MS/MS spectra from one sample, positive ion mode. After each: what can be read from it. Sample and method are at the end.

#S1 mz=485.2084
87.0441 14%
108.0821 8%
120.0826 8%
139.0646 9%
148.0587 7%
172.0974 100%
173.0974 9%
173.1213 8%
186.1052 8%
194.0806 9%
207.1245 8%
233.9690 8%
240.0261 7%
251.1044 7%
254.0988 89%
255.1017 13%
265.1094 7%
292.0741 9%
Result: Best ion formula, uncertain: C20H34N2NaO10+. A better scan would help confirm this. Confidence 0.87. tR 2.9 min.
Annotated peaks: m/z 87.0441 C4H7O2+; m/z 108.0821 C7H10N+; m/z 172.0974 C8H14NO3+; m/z 173.0974 C12H13O+; m/z 207.1245 C9H19O5+

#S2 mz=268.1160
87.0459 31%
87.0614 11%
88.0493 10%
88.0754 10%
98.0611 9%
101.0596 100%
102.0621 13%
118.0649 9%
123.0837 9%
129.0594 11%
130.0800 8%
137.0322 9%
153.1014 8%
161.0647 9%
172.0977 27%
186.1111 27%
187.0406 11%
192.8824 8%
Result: Low-mass fragments fit 98.0611 C5H8NO+, 88.0754 C4H10NO+. No confident formula. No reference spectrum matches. tR 3.4 min.

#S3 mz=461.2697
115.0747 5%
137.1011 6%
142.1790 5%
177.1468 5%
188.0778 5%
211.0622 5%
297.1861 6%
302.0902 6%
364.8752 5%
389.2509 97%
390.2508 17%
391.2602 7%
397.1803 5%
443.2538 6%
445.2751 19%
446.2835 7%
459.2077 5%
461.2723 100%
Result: Ion C21H42NaO9+, likely [M+Na]+ of C21H42O9; structure open. A better scan would help confirm this. Confidence 0.73. tR 4.5 min.
Annotated peaks: m/z 115.0747 C6H11O2+; m/z 461.2723 C21H42NaO9+ precursor
Candidates for C21H42O9 [M+Na]+, with the chance of each: CC(O)COC(C)COC(C)COC(C)COC(C)COC(C)COCCC(=O)O (0.17); CC(O)COC(C)COC(C)COC(C)COC(C)COC(C)COC(C)C(=O)O (in silico) (0.08); not listed (0.75)

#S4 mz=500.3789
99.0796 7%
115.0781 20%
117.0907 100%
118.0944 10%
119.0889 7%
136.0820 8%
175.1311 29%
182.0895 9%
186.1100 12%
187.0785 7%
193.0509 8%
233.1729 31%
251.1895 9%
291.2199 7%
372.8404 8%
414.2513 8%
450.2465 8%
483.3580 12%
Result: [M+NH4]+ of C24H50O9; best candidate, uncertain: PPG (8), CC(O)COC(C)COC(C)COC(C)COC(C)COC(C)COC(C)COC(C)CO. tR 4.8 min.

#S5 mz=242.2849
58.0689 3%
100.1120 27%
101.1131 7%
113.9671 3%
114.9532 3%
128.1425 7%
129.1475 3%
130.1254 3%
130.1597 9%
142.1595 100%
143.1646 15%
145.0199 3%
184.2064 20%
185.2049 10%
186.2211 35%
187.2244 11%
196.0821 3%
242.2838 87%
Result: [M]+ of C16H36N; best candidate, uncertain: Tetrabutylammonium, CCCC[N+](CCCC)(CCCC)CCCC. Confidence 0.59. tR 4.8 min.
Annotated peaks: m/z 100.1120 C6H14N+; m/z 128.1425 C8H18N+; m/z 130.1597 C8H20N+; m/z 142.1595 C9H20N+; m/z 184.2064 C12H26N+ (loss of C4H10); m/z 186.2211 C12H28N+ (loss of C4H8); m/z 242.2838 C16H36N+ precursor
Candidates for C16H36N [M]+, with the chance of each: Tetrabutylammonium, CCCC[N+](CCCC)(CCCC)CCCC (0.59); not listed (0.41)

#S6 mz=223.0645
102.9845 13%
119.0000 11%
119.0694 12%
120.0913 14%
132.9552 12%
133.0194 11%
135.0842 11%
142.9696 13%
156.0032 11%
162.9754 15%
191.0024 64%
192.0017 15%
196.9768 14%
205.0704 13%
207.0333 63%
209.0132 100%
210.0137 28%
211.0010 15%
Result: Low-mass fragments fit 119.0694 C5H11O3+. No confident formula. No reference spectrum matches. tR 5.0 min.

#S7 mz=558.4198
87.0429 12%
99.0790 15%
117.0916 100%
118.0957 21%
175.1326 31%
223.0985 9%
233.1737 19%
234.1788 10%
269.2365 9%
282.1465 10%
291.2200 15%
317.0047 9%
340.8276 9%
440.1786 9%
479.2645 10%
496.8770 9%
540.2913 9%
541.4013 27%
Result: Best ion formula, uncertain: C27H60NO10+. Confidence 0.55. tR 5.1 min.
Annotated peaks: m/z 87.0429 C4H7O2+; m/z 117.0916 C6H13O2+; m/z 175.1326 C9H19O3+; m/z 223.0985 C12H15O4+; m/z 233.1737 C12H25O4+
Candidates for C27H56O10 [M+NH4]+, with the chance of each: PPG (9), CC(O)COC(C)COC(C)COC(C)COC(C)COC(C)COC(C)COC(C)COC(C)CO (0.20); not listed (0.80)

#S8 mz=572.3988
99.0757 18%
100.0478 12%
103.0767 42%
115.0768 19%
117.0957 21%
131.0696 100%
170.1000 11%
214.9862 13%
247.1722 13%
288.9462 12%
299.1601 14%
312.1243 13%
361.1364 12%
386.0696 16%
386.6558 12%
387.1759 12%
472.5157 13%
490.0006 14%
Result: Low-mass fragments fit 115.0768 C6H11O2+, 103.0767 C5H11O2+. No confident formula. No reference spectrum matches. tR 5.2 min.

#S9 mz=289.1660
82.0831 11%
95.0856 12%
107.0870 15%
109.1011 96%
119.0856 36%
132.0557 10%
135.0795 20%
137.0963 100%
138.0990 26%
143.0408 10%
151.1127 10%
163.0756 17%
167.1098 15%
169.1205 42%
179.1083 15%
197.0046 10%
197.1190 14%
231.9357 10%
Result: Low-mass fragments fit 151.1127 C10H15O+, 119.0856 C9H11+, 109.1011 C8H13+, 107.0870 C8H11+, 95.0856 C7H11+. Tentative formulas, best first: C15H21N4O2+ (72% of fragment height). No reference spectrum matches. tR 5.3 min.

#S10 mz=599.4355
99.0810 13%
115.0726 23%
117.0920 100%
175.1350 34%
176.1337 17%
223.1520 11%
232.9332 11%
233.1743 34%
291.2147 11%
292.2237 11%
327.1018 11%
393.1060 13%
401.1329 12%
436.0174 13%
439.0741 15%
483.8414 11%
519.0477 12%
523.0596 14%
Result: [M+H]+ of C30H62O11; best candidate, uncertain: PPG (10), CC(O)COC(C)COC(C)COC(C)COC(C)COC(C)COC(C)COC(C)COC(C)COC(C)CO. Much of the strong signal is not assigned to this ion. tR 5.4 min.

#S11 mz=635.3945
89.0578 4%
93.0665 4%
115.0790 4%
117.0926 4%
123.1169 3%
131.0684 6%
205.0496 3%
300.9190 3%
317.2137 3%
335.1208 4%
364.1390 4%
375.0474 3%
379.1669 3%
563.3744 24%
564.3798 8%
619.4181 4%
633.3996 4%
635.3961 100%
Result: Best ion formula, uncertain: C30H60NaO12+. Another ion of the same compound would help confirm this. tR 5.5 min.

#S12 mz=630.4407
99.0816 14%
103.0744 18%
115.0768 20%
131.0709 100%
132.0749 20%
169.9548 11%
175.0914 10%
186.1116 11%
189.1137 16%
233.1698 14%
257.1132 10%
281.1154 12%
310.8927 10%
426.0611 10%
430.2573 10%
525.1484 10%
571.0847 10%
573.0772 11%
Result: Best ion formula, uncertain: C30H64NO12+. Another ion of the same compound would help confirm this. Confidence 0.51. tR 5.5 min.
Annotated peaks: m/z 99.0816 C6H11O+; m/z 103.0744 C5H11O2+; m/z 115.0768 C6H11O2+; m/z 131.0709 C6H11O3+; m/z 186.1116 C9H16NO3+; m/z 189.1137 C9H17O4+; m/z 281.1154 C18H17O3+

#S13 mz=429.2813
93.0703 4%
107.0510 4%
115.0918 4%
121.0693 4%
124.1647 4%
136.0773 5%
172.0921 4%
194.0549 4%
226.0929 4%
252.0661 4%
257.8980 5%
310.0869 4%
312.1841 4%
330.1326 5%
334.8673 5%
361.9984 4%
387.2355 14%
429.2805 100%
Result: Precursor loses C3H6 to 387.2355. Low-mass fragments fit 93.0703 C7H9+. No confident formula. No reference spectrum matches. tR 5.5 min.

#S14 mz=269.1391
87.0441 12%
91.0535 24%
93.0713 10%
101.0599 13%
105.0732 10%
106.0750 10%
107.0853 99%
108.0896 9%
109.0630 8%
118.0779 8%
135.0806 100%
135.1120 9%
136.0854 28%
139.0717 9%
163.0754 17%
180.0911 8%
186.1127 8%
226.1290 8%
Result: Best ion formula, uncertain: C14H21O5+. Confidence 0.56. tR 5.7 min.
Annotated peaks: m/z 87.0441 C4H7O2+; m/z 91.0535 C7H7+; m/z 93.0713 C7H9+; m/z 101.0599 C5H9O2+; m/z 107.0853 C8H11+; m/z 135.0806 C9H11O+; m/z 163.0754 C10H11O2+
Candidates for C14H20O5 [M+H]+, with the chance of each: C=C(COC(C)=O)CC1(C(=O)OCC)CCCC1=O (0.04); CCOC(=O)C1(C)CCCC(COC(C)=O)=CC1=O (0.04); Cheimonophyllal, CC(C)C(=O)C1=C(C=O)C2CCC(C)(O)C(O)C2O1 (0.03); not listed (0.89)

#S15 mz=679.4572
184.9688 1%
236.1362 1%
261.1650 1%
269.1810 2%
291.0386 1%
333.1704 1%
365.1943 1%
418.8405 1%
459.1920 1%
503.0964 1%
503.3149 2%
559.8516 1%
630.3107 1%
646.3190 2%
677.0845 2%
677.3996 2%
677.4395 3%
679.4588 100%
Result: Best ion formula, uncertain: C33H68NaO12+. Another ion of the same compound would help confirm this. tR 5.7 min.

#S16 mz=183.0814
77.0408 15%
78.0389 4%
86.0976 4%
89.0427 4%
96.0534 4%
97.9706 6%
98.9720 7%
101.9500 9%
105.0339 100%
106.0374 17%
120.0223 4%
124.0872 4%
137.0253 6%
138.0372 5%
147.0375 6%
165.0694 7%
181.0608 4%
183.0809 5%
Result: [M+H]+ of C13H10O; best candidate, uncertain: Benzophenone, O=C(c1ccccc1)c1ccccc1. A better scan would help confirm this. Confidence 0.54. tR 5.7 min.
Annotated peaks: m/z 105.0339 C7H5O+ (loss of C6H6); m/z 165.0694 C13H9+ (loss of H2O); m/z 183.0809 C13H11O+ precursor
Candidates for C13H10O [M+H]+, with the chance of each: Benzophenone, O=C(c1ccccc1)c1ccccc1 (0.54); not listed (0.46)

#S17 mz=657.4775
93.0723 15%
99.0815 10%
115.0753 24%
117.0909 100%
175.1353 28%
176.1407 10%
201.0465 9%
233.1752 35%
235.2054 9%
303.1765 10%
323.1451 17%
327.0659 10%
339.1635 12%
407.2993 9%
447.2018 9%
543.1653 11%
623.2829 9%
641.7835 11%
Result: Best ion formula, uncertain: C33H69O12+. Confidence 0.53. tR 5.8 min.
Annotated peaks: m/z 99.0815 C6H11O+; m/z 115.0753 C6H11O2+; m/z 117.0909 C6H13O2+; m/z 233.1752 C12H25O4+; m/z 235.2054 C16H27O+; m/z 303.1765 C22H23O+; m/z 339.1635 C14H27O9+; m/z 407.2993 C21H43O7+
Candidates for C33H68O12 [M+H]+, with the chance of each: PPG (11), CC(O)COC(C)COC(C)COC(C)COC(C)COC(C)COC(C)COC(C)COC(C)COC(C)COC(C)CO (0.45); not listed (0.55)

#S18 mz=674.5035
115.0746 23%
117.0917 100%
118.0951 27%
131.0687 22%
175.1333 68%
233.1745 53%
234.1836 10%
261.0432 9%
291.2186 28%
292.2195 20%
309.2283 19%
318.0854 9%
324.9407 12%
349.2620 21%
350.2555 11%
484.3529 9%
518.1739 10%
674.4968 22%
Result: Best ion formula, uncertain: C33H72NO12+. Another ion of the same compound would help confirm this. Confidence 0.77. tR 5.8 min.
Annotated peaks: m/z 115.0746 C6H11O2+; m/z 117.0917 C6H13O2+; m/z 175.1333 C9H19O3+; m/z 233.1745 C12H25O4+; m/z 291.2186 C15H31O5+; m/z 309.2283 C15H33O6+; m/z 350.2555 C17H36NO6+

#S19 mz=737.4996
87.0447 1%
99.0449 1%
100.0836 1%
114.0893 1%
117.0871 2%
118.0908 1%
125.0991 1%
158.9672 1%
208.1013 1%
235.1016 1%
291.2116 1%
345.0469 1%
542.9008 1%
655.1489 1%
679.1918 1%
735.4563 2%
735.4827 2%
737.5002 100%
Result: Best ion formula, uncertain: C36H74NaO13+. Another ion of the same compound would help confirm this. tR 6.0 min.

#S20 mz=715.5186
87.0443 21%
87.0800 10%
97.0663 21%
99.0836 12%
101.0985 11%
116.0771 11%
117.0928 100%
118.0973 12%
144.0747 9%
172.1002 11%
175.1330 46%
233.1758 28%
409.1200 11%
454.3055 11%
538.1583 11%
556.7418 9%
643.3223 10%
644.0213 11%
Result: Best ion formula, uncertain: C36H75O13+. tR 6.0 min.

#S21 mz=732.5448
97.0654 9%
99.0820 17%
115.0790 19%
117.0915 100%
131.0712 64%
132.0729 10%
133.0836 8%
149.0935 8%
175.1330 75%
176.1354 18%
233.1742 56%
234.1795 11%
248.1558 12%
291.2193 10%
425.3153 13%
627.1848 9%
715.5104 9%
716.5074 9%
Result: Best ion formula, uncertain: C36H78NO13+. Confidence 0.62. tR 6.1 min.
Annotated peaks: m/z 97.0654 C6H9O+; m/z 117.0915 C6H13O2+; m/z 131.0712 C6H11O3+; m/z 175.1330 C9H19O3+; m/z 233.1742 C12H25O4+
Candidates for C36H74O13 [M+NH4]+, with the chance of each: PPG (12), CC(O)COC(C)COC(C)COC(C)COC(C)COC(C)COC(C)COC(C)COC(C)COC(C)COC(C)COC(C)CO (0.30); CCCCCCCCCCCCOCCOCCOCCOCCOCCOCCOCCOCCOCCOCCOCCOCCO (0.04); not listed (0.66)

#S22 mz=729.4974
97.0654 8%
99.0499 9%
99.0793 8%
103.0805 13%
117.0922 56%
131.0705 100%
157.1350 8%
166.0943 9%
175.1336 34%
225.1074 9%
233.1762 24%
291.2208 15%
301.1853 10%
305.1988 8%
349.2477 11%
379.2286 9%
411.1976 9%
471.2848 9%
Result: Best ion formula, uncertain: C36H73O14+. Confidence 0.76. tR 6.1 min.
Annotated peaks: m/z 97.0654 C6H9O+; m/z 99.0793 C6H11O+; m/z 117.0922 C6H13O2+; m/z 131.0705 C6H11O3+; m/z 175.1336 C9H19O3+; m/z 233.1762 C12H25O4+; m/z 305.1988 C15H29O6+; m/z 379.2286 C25H31O3+
Candidates for C36H72O14 [M+H]+, with the chance of each: CC(O)COC(C)COC(C)COC(C)COC(C)COC(C)COC(C)COC(C)COC(C)COC(C)COC(C)COCCC(=O)O (0.32); not listed (0.68)

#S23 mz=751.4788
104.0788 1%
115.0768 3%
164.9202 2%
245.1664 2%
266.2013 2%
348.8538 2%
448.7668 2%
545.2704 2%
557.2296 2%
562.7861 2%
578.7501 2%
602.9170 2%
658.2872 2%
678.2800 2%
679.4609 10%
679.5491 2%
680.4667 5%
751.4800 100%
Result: Best ion formula, uncertain: C36H72NaO14+. Another ion of the same compound would help confirm this. tR 6.1 min.

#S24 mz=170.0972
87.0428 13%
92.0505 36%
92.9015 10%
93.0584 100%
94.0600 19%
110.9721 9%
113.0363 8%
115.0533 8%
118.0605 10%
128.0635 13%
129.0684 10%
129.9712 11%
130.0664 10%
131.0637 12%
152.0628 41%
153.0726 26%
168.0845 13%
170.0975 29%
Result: Ion formula C12H12N+; adduct and structure open. A better scan would help confirm this. Confidence 0.97. tR 6.1 min.
Annotated peaks: m/z 92.0505 C6H6N+ (loss of C6H6); m/z 115.0533 C9H7+ (loss of C3H5N); m/z 130.0664 C9H8N+ (loss of C3H4); m/z 170.0975 C12H12N+ precursor

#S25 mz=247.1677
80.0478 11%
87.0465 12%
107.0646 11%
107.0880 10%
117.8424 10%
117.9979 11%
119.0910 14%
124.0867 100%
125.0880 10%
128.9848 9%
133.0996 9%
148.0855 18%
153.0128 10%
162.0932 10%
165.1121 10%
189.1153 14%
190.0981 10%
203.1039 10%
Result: Best ion formula, uncertain: C12H19N6+. The call may need more than this one scan. Confidence 0.76. tR 6.1 min.
Annotated peaks: m/z 124.0867 C6H10N3+; m/z 189.1153 C10H13N4+ (loss of C2H6N2); m/z 203.1039 C9H11N6+ (loss of C3H8)

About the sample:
MS platform: maXis
Preparation in this study: Rhizosphere extracted with 80% methanol; maXis QTOF, C18 column, positive mode, 5 µL injection.
Method: C18 column, positive mode, maXis
Extract: 80% methanol
Run type: medium control
Dataset: 2015 10 05 BacilliInteractions
